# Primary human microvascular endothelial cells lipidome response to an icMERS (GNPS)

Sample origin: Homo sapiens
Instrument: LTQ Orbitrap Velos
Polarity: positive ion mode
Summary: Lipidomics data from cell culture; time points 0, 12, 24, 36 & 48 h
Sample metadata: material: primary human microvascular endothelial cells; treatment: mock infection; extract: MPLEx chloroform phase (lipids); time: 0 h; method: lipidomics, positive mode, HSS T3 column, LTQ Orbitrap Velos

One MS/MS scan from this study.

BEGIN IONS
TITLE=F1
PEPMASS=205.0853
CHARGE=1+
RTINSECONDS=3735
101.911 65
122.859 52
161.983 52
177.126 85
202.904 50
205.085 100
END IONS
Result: Best ion formula, uncertain: C12H13O3+.
